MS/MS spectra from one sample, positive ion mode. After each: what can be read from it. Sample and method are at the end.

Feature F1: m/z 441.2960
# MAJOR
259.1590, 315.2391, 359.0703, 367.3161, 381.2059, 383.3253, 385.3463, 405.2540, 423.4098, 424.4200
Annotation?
Ion formula probably C26H42NaO4+. A better scan would help confirm this. Much of the strong signal is not assigned to this ion. RT = 83.0 min

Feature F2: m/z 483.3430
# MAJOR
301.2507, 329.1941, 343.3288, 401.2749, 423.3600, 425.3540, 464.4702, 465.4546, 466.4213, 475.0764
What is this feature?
Ion formula probably C29H48NaO4+. Another ion of the same compound would help confirm this. RT = 82.8 min

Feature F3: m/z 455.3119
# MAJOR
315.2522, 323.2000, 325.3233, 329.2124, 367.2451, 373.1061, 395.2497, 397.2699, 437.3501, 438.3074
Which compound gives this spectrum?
Ion formula probably C27H44NaO4+. Another ion of the same compound would help confirm this. RT = 83.0 min

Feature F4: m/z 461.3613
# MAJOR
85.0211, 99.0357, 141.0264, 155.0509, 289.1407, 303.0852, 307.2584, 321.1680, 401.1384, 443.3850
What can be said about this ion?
Ion formula probably C29H49O4+. A better scan would help confirm this. Much of the strong signal is not assigned to this ion. RT = 83.0 min

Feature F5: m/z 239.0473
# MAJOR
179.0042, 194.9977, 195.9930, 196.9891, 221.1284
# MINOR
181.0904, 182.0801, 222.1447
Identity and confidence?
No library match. Tentative formulas, best first: C10H11N2O3S+, score 0.83. If right, neutral C10H10N2O3S, [M+H]+. RT = 82.9 min

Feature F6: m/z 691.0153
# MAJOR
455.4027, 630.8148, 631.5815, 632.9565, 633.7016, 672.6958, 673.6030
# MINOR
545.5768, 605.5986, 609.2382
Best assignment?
Reads as inorganic or metal-containing ion. RT = 83.2 min

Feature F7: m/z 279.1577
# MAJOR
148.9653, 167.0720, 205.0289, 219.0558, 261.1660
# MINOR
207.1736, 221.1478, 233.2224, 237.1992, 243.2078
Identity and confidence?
Composition C16H23O4+; not identified further. A better scan would help confirm this. Much of the strong signal is not assigned to this ion. RT = 83.1 min

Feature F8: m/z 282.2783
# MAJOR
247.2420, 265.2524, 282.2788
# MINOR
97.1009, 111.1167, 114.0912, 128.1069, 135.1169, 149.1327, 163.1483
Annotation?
Tentatively the lipid FA 18:1 amide (C18H35NO, [M+H]+). RT = 82.9 min.
Peak formulas, by exact mass: 97.1009: C7H13+ (C11H23NO lost); 111.1167: C8H15+ (C10H21NO lost); 114.0912: C6H12NO+ (C12H24 lost); 128.1069: C7H14NO+ (C11H22 lost); 135.1169: C10H15+ (C8H21NO lost); 149.1327: C11H17+ (C7H19NO lost); 247.2420: C18H31+ (H2O + NH3 lost); 265.2524: C18H33O+ (NH3 lost); 282.2788: C18H36NO+ precursor

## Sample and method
Source: Homo sapiens
Mass spectrometer: LTQ Orbitrap Velos
Preparation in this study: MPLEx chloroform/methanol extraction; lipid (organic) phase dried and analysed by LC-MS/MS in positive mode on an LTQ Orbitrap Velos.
Treatment: MERS-CoV delta4b mutant infection
Time: 0 hours
Method: lipidomics, positive mode
Material: Calu-3 2B4 cells
Title: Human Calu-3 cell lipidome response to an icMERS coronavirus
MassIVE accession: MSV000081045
